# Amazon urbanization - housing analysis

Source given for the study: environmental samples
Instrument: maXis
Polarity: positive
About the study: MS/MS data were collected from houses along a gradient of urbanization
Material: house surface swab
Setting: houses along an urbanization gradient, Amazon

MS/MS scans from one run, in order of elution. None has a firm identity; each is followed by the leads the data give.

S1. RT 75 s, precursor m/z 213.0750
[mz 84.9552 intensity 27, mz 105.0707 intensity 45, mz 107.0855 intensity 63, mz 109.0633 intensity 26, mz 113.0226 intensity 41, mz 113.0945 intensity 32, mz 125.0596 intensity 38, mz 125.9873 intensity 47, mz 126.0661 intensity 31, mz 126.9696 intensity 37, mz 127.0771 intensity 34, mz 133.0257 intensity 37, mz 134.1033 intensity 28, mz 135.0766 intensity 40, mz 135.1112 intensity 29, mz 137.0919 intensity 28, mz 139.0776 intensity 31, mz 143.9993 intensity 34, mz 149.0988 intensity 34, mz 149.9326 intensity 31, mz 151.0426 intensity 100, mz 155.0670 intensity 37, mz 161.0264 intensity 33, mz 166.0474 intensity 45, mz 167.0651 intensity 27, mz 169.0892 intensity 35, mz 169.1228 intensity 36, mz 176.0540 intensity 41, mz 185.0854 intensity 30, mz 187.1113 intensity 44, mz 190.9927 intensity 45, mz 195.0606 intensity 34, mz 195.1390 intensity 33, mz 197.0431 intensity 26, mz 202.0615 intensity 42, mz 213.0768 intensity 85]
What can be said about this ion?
Tentative composition C10H13O5+. This scan alone may not settle the call. Some main peaks are unassigned, so the spectrum may be mixed.

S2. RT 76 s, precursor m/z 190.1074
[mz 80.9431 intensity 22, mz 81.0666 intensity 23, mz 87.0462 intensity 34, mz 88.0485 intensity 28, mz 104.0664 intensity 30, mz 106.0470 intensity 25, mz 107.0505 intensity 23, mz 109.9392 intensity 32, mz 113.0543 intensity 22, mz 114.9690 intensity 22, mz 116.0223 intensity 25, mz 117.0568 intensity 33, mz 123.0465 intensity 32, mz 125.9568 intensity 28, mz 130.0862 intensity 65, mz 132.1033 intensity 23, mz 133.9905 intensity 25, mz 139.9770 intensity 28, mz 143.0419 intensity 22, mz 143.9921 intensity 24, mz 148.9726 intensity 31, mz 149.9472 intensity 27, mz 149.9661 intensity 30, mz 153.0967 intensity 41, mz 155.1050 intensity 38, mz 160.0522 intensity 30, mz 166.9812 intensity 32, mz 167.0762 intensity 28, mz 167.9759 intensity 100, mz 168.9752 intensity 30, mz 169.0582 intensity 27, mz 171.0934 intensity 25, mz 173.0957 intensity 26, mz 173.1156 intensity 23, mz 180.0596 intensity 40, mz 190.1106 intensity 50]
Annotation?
Tentative composition C8H16NO4+. This scan alone may not settle the call. Some main peaks are unassigned, so the spectrum may be mixed.

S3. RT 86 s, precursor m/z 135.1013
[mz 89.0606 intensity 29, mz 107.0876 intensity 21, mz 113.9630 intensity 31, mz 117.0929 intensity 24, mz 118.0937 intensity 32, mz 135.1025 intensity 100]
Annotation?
Composition C6H15O3+; not identified further. This scan alone may not settle the call.

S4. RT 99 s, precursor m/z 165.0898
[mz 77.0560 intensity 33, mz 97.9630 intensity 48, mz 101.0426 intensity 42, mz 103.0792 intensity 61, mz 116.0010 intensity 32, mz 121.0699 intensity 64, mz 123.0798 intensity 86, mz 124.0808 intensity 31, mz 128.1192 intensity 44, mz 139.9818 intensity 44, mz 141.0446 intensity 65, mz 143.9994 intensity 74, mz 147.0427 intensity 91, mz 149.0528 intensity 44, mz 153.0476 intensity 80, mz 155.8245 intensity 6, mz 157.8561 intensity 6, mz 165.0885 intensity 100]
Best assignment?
Tentative composition C8H14NaO2+. Another ion of the same compound would help confirm this. Some main peaks are unassigned, so the spectrum may be mixed.

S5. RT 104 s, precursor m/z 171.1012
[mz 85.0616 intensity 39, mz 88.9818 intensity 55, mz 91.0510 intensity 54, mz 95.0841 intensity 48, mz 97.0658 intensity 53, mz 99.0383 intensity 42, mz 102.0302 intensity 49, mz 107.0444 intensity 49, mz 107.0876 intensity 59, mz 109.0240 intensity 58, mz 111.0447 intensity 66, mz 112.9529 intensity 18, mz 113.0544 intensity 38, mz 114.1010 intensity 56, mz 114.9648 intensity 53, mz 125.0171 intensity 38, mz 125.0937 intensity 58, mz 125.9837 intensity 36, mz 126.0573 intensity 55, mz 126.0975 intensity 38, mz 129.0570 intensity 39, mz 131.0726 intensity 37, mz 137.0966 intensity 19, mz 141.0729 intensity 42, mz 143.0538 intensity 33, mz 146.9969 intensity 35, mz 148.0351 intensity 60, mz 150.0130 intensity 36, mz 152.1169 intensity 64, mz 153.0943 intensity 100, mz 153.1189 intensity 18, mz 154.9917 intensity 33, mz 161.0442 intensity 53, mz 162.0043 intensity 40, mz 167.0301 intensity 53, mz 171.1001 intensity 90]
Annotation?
Tentative composition C9H15O3+. Some main peaks are unassigned, so the spectrum may be mixed.

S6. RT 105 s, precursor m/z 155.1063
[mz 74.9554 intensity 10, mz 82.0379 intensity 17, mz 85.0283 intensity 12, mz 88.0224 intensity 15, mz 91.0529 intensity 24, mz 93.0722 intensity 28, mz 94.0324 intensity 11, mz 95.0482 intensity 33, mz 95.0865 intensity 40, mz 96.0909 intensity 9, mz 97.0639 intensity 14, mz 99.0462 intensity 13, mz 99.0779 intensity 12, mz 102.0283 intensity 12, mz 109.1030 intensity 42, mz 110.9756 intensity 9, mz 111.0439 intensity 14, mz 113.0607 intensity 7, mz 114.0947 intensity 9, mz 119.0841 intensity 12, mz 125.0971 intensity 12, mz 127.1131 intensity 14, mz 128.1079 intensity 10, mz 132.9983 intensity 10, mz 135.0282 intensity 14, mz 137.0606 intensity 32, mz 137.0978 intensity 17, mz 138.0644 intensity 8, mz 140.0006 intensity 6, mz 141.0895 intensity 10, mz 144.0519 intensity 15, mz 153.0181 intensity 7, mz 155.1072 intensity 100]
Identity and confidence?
Composition C9H15O2+; not identified further.

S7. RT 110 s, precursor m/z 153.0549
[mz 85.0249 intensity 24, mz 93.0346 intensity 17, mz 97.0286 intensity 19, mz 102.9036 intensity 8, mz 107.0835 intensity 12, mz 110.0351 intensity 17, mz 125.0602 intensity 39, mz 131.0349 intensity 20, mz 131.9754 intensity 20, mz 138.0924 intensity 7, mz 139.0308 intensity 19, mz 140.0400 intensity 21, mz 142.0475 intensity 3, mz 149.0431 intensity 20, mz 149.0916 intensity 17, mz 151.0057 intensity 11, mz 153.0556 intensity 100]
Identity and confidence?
C8H9O3+; most likely C8H8O3 as [M+H]+. No structure assigned.

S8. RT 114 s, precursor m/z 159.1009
[mz 81.0702 intensity 7 (C6H9+ (C2H6O3 lost)), mz 94.0729 intensity 9, mz 95.0814 intensity 17, mz 97.0653 intensity 33 (C6H9O+ (C2H6O2 lost)), mz 97.9689 intensity 7, mz 98.0713 intensity 13, mz 99.0809 intensity 9 (C6H11O+ (C2H4O2 lost)), mz 111.0824 intensity 12, mz 113.0955 intensity 10 (C7H13O+ (CH2O2 lost)), mz 113.9652 intensity 12, mz 114.0926 intensity 8, mz 115.0459 intensity 4, mz 117.9339 intensity 10, mz 123.0786 intensity 10, mz 124.9860 intensity 10, mz 125.9882 intensity 5, mz 126.0953 intensity 5, mz 141.0919 intensity 100 (C8H13O2+ (H2O lost)), mz 142.0940 intensity 10, mz 142.9612 intensity 13, mz 143.0444 intensity 5, mz 146.0488 intensity 9, mz 159.1018 intensity 8 (C8H15O3+ precursor)]
Identity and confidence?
Tentative composition C8H15O3+. This scan alone may not settle the call.

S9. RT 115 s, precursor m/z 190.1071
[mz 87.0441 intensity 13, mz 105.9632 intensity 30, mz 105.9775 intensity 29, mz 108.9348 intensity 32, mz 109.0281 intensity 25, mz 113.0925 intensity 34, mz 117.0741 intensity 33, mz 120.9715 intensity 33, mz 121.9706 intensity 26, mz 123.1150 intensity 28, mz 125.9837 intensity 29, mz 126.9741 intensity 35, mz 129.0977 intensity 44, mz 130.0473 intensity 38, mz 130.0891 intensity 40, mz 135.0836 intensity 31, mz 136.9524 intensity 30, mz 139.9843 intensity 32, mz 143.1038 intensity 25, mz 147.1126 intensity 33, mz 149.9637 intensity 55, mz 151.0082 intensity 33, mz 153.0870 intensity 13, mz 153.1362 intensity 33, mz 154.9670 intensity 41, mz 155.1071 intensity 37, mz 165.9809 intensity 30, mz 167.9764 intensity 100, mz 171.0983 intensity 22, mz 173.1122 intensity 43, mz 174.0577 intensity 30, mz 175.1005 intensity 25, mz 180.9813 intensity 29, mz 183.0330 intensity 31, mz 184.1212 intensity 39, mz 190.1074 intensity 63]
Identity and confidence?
Tentative composition C8H16NO4+. This spectrum alone may not be enough to confirm it. Some main peaks are unassigned, so the spectrum may be mixed.

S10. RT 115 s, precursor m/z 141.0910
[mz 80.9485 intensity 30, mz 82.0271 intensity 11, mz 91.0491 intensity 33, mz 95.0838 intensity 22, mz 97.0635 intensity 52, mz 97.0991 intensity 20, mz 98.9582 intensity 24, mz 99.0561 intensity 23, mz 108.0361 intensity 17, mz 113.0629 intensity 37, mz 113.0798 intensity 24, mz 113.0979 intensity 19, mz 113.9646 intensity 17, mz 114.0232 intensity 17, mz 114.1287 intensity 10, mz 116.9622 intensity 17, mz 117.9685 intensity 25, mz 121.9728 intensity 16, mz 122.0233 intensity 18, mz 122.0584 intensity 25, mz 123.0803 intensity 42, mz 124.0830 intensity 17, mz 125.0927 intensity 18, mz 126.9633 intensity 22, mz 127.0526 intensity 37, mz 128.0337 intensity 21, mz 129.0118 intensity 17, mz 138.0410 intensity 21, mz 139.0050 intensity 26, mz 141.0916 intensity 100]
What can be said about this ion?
Composition C8H13O2+; not identified further. Some main peaks are unassigned, so the spectrum may be mixed.

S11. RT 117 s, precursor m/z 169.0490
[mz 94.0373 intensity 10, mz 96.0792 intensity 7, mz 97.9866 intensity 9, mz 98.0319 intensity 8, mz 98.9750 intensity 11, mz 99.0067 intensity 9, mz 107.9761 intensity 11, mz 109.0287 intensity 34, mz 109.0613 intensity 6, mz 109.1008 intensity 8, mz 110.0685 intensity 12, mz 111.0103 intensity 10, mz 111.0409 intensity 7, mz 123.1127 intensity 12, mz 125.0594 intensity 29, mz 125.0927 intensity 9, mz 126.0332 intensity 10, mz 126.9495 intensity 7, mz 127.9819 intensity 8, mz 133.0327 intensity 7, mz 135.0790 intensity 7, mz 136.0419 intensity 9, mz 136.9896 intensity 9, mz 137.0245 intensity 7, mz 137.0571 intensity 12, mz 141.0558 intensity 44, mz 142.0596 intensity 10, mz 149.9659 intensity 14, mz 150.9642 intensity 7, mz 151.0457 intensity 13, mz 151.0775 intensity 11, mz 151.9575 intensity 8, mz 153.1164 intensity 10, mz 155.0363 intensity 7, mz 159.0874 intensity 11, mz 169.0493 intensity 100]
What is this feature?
Tentative composition C8H9O4+.

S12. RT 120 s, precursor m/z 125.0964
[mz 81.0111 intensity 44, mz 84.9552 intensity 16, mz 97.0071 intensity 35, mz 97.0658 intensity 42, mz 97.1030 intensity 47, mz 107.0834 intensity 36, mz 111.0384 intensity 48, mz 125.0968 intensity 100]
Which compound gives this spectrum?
Tentative composition C8H13O+.

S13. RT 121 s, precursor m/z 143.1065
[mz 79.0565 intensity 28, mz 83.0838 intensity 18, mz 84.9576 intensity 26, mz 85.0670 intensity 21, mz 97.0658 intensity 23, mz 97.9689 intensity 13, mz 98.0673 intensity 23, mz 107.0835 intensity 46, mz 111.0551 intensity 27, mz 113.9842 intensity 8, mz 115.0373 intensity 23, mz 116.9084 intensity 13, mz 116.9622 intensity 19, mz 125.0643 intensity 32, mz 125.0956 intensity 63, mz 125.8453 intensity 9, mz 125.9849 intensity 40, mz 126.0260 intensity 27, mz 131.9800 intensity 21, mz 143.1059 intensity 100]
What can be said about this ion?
Composition C8H15O2+; not identified further.

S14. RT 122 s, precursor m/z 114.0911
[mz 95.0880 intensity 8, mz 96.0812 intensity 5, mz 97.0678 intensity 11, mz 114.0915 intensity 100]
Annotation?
Tentative composition C6H12NO+.

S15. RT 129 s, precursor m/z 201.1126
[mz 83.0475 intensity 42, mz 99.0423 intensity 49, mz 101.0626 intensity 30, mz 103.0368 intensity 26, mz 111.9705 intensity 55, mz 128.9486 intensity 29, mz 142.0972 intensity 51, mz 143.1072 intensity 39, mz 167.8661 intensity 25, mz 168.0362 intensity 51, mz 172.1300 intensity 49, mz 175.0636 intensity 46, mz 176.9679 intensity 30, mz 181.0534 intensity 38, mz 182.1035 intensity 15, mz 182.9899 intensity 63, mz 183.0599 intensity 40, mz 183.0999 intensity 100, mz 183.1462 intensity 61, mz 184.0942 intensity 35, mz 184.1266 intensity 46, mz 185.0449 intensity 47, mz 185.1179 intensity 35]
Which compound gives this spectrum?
Tentative composition C10H17O4+. This scan alone may not settle the call. Some main peaks are unassigned, so the spectrum may be mixed.

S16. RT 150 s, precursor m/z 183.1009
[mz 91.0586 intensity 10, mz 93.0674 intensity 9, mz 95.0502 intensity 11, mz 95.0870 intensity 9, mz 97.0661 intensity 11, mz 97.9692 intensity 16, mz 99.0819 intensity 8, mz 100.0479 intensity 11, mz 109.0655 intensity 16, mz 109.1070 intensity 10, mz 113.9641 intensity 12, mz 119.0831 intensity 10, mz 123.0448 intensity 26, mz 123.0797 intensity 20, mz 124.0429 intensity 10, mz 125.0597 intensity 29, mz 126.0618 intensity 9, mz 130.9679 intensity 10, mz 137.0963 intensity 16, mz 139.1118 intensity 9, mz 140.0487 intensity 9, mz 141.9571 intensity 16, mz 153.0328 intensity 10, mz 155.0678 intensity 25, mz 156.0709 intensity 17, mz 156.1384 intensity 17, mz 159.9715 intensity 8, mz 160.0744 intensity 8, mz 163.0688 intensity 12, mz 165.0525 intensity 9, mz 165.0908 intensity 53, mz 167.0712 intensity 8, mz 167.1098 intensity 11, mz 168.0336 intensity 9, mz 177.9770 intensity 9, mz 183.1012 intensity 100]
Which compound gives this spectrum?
Composition C10H15O3+; not identified further.
